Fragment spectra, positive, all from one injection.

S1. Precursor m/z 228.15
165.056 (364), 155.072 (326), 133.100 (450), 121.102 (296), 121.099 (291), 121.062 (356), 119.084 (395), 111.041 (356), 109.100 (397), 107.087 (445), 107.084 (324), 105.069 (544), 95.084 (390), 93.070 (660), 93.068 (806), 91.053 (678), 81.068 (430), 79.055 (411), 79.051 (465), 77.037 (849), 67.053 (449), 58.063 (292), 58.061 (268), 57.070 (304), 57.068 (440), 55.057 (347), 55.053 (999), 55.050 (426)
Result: By mass alone: 93.070 C7H9+, 79.055 C6H7+. tR 12.3 min.

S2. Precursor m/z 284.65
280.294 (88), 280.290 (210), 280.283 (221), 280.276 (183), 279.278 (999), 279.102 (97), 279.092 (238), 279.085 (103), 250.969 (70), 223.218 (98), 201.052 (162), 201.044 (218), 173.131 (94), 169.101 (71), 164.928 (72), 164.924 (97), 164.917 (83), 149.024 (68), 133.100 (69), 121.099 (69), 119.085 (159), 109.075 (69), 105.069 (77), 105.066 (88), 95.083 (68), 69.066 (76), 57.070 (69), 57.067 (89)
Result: No confident match or formula. tR 12.3 min.

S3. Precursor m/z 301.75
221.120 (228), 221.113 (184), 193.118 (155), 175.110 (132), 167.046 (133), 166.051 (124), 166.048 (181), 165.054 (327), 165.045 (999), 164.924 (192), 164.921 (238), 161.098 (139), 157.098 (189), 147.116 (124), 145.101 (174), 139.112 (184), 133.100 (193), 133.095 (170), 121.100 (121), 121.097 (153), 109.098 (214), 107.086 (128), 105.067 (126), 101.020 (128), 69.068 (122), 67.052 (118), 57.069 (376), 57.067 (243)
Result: Unassigned. tR 12.3 min.

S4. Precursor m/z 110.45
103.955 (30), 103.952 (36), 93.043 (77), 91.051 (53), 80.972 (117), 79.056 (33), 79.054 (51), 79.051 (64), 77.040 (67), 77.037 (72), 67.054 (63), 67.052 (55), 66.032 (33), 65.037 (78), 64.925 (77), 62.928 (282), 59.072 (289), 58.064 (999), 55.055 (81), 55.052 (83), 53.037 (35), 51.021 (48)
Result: No confident match or formula. tR 12.3 min.

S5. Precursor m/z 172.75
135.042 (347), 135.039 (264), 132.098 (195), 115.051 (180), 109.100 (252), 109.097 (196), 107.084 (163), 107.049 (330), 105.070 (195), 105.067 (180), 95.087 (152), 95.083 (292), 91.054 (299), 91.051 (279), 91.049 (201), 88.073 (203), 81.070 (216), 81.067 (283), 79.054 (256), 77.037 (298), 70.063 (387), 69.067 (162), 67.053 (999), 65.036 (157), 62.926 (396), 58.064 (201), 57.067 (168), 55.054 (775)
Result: Unassigned. tR 12.4 min.

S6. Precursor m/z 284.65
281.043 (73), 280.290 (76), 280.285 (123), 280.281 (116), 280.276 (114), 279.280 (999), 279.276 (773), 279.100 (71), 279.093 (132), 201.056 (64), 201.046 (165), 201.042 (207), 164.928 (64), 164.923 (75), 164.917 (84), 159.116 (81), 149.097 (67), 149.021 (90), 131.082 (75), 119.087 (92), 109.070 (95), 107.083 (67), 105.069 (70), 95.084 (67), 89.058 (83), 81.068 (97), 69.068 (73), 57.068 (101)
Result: Unknown. tR 12.4 min.

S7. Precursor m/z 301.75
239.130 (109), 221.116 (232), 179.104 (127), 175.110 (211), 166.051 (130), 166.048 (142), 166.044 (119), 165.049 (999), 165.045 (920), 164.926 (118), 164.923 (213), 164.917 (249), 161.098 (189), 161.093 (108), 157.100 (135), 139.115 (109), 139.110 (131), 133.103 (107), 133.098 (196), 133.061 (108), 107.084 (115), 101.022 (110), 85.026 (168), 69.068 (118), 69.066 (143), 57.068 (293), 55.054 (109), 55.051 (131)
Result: Not annotated. tR 12.4 min.

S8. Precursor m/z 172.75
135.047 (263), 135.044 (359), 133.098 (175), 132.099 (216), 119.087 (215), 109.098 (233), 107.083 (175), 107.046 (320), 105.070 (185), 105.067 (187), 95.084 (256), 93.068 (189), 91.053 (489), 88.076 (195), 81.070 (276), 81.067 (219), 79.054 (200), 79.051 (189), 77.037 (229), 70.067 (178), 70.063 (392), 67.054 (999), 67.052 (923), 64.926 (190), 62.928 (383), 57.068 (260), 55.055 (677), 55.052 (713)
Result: Unassigned. tR 12.4 min.

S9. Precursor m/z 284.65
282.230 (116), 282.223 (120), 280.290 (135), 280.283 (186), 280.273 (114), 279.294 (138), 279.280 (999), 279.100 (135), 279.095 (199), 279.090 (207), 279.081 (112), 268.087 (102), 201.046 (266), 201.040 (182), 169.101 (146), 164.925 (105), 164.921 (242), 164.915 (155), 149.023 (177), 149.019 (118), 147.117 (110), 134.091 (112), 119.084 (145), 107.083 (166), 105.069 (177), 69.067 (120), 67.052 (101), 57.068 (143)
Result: No confident match or formula. tR 12.4 min.

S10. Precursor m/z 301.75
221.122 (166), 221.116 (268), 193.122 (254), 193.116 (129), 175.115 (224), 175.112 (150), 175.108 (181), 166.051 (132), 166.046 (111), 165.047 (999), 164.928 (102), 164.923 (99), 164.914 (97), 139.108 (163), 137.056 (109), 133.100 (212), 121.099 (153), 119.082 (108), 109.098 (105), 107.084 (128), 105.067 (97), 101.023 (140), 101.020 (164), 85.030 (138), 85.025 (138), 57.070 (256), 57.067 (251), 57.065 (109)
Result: By mass alone: 101.023 C4H5O3+. tR 12.4 min.

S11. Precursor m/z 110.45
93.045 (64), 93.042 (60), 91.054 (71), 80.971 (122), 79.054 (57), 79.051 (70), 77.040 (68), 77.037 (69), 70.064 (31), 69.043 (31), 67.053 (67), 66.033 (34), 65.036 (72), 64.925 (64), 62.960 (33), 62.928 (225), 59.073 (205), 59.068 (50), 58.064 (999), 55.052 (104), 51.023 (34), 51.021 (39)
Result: Unassigned. tR 12.4 min.

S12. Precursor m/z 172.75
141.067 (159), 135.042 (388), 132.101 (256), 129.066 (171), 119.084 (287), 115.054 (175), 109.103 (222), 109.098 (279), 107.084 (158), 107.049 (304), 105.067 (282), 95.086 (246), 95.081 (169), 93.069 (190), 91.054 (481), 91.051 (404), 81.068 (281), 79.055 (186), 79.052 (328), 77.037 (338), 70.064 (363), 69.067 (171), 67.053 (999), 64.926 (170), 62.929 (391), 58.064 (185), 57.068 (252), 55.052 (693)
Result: Unknown. tR 12.4 min.

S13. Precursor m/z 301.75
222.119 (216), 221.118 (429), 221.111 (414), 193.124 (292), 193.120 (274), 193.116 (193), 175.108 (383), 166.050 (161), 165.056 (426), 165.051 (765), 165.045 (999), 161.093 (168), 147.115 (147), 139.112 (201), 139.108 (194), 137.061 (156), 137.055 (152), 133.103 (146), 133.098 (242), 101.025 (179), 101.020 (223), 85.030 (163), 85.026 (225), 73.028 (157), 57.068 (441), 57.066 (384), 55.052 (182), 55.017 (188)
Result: By mass alone: 73.028 C3H5O2+. tR 12.4 min.

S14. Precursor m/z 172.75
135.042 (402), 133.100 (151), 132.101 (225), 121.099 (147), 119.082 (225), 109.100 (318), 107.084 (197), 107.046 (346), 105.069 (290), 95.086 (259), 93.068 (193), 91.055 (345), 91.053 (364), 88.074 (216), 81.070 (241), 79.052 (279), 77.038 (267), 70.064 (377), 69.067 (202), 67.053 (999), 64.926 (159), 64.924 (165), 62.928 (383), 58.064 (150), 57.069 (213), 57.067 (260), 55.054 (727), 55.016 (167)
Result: Not annotated. tR 12.4 min.

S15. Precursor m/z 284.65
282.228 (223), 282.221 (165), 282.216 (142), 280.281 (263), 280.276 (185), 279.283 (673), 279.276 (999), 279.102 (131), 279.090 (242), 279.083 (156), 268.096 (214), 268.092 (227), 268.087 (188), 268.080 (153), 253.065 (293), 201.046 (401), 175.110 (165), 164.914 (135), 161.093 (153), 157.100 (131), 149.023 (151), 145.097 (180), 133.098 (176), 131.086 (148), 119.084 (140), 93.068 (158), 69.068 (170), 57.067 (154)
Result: Not annotated. tR 12.4 min.

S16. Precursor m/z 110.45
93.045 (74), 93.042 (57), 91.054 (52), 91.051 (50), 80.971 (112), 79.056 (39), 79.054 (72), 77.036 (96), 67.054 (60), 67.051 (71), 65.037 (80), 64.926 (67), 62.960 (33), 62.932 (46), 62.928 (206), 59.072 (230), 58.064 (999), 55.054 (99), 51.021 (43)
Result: Unassigned. tR 12.4 min.

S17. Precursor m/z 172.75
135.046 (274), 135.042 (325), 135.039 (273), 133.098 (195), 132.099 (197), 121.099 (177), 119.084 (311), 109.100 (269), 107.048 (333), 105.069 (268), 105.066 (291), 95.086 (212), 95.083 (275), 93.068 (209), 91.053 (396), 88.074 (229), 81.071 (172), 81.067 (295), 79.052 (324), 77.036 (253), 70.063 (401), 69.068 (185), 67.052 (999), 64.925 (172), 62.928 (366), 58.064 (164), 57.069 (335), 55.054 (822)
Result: Not annotated. tR 12.4 min.

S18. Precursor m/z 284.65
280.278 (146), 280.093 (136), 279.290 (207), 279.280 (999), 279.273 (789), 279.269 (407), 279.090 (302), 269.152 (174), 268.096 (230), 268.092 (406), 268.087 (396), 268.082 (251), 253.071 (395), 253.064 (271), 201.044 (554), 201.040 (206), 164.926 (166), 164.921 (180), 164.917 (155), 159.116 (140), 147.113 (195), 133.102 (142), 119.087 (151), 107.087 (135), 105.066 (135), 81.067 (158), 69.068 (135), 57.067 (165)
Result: Not annotated. tR 12.4 min.

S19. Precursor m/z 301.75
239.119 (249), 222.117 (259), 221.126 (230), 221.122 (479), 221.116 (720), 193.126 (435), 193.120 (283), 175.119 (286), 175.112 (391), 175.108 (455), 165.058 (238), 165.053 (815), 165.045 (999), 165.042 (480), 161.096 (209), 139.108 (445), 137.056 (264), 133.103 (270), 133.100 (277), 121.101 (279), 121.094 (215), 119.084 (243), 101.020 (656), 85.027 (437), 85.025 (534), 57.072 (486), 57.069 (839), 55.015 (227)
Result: No annotation. tR 12.4 min.

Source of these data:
Source given for the study: Water
Material: drinking water passive sampler extract
Method: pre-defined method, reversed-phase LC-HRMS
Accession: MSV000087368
